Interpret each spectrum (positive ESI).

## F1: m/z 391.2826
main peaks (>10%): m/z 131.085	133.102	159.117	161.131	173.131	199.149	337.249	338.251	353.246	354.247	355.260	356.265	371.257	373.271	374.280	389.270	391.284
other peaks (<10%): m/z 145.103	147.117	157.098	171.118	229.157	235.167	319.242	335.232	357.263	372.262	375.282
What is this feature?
Composition C24H39O4+; not identified further. A better scan would help confirm this. Retention 334 s.

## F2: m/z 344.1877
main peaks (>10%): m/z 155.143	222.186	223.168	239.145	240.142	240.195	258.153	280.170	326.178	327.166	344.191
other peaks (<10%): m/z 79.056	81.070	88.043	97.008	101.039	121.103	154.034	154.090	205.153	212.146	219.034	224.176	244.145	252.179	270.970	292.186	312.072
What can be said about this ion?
Neutral losses: H2O to 326.178. Ranked ion formulas (unconfirmed): C17H30NO4S+ 0.69. The first would be C17H29NO4S as [M+H]+. If C17H30NO4S+: peaks explained: 326.178 C17H28NO3S+, 258.153 C13H24NO2S+, 252.179 C15H26NS+, 240.195 C14H26NO2+, 240.142 C13H22NOS+, 239.145 C14H23OS+, 223.168 C14H23O2+, 212.146 C12H22NS+, 155.143 C10H19O+, 101.039 C8H5+, 81.070 C6H9+. Retention 334 s.

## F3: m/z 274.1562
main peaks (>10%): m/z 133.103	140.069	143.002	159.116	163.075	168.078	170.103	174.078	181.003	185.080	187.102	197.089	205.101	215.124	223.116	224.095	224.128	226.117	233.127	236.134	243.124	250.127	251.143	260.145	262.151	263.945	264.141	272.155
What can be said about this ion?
Small ions: 159.116 C12H15+. Retention 322 s.

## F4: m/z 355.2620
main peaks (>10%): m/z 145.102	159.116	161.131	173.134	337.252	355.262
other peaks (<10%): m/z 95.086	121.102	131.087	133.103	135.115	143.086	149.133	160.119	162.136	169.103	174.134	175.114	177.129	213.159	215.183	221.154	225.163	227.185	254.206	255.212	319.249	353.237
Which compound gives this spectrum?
Composition C24H35O2+; not identified further. Retention 324 s.

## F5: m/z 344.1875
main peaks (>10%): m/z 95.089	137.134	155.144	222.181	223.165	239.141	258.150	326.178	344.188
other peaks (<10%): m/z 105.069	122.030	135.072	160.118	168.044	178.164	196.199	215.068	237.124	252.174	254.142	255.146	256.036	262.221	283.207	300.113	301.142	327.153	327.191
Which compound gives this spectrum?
Best ion formula, uncertain: C17H30NO4S+. A better scan would help confirm this. Retention 336 s.

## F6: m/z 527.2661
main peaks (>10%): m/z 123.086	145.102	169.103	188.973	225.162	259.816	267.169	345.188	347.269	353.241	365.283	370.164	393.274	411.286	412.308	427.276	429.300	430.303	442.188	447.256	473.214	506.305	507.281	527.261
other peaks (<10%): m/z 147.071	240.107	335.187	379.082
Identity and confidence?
Best ion formula, uncertain: C27H43O8S+. Retention 333 s.

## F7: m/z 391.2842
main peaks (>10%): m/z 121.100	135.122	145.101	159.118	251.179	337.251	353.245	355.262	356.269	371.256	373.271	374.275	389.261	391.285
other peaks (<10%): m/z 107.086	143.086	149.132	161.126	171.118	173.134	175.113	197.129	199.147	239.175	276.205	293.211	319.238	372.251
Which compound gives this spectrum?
Composition C24H39O4+; not identified further. A better scan would help confirm this. Retention 336 s.

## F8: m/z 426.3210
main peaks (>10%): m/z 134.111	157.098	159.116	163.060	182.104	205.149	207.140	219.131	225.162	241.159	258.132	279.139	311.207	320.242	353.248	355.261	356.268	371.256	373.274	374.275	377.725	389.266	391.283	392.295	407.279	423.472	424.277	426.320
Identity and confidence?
Best ion formula, uncertain: C24H44NO5+. Retention 331 s.

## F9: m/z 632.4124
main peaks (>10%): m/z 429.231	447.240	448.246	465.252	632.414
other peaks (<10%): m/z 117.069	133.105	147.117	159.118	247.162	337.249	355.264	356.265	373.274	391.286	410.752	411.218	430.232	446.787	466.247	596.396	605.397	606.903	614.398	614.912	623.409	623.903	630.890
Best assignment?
Small ions: 147.117 C11H15+, 117.069 C9H9+. Retention 326 s.

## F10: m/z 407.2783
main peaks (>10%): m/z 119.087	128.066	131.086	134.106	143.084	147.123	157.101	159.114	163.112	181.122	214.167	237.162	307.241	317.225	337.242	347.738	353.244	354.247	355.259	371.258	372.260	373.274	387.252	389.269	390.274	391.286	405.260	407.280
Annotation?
Composition C24H39O5+; not identified further. Retention 323 s.

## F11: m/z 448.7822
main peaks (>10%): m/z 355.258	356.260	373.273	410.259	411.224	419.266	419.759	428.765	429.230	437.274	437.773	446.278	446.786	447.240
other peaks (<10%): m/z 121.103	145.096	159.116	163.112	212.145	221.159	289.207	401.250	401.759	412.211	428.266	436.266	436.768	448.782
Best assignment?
Small ions: 163.112 C11H15O+, 159.116 C12H15+. Retention 327 s.

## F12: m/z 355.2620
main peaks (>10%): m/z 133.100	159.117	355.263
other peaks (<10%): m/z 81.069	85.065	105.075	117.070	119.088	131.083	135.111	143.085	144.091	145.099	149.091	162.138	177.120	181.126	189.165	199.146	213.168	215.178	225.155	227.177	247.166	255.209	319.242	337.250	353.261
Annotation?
Composition C24H35O2+; not identified further. Retention 326 s.

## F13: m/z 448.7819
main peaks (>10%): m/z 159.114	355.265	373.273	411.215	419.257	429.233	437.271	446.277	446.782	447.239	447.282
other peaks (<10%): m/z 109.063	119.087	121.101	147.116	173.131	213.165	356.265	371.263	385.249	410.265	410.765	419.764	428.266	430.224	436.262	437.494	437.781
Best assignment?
Small ions: 147.116 C11H15+, 121.101 C9H13+. Retention 326 s.

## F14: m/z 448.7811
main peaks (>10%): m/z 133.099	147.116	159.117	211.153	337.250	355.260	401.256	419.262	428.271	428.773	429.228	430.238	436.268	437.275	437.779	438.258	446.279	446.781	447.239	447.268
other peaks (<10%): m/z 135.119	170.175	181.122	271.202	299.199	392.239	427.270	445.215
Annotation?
Small ions: 159.117 C12H15+, 147.116 C11H15+. Retention 323 s.

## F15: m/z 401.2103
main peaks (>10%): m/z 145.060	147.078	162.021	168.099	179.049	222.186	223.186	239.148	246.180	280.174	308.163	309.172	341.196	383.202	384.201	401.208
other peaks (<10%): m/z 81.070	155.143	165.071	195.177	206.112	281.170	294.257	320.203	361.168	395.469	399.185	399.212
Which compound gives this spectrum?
Likely formula C19H32N2O5S ([M+H]+, ion C19H33N2O5S+). Retention 330 s.
Assigned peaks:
401.208 = C19H33N2O5S+ (precursor)
309.172 = C14H29O5S+ (C5H4N2 lost)
222.186 = C14H24NO+
179.049 = C13H7O+
155.143 = C10H19O+
145.060 = C5H9N2O3+
81.070 = C6H9+

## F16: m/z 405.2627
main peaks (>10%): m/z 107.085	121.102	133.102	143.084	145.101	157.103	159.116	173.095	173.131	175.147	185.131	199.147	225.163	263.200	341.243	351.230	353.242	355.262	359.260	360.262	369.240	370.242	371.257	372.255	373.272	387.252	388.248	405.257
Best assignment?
Composition C24H37O5+; not identified further. A better scan would help confirm this. Retention 335 s.

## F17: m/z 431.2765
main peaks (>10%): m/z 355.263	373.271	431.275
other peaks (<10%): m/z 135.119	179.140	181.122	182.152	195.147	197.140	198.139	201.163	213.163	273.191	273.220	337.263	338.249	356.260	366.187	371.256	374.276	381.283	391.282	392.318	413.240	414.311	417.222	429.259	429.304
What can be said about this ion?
Composition C24H40NaO5+; not identified further. A better scan would help confirm this. Retention 323 s.

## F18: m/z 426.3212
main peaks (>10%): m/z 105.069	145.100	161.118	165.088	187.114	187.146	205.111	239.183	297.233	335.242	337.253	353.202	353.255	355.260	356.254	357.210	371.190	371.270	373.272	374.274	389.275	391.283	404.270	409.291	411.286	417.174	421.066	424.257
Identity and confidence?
Best ion formula, uncertain: C24H44NO5+. Some main peaks are unassigned, so the spectrum may be mixed. Retention 331 s.

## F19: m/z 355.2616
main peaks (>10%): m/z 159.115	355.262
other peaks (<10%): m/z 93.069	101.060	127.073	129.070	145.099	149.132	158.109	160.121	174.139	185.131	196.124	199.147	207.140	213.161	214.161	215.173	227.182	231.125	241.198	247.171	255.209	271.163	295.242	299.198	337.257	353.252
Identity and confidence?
Composition C24H35O2+; not identified further. Retention 325 s.

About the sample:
Organism: Mus musculus
MS platform: maXis
Health: T1d, NASH driven HCC
Treatment: high-fat diet
Method: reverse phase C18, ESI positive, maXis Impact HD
Antibiotics: none
Material: feces
Strain: C57Bl/6
Time: 6 months
Extract: ethanol-water (9:1)
Title: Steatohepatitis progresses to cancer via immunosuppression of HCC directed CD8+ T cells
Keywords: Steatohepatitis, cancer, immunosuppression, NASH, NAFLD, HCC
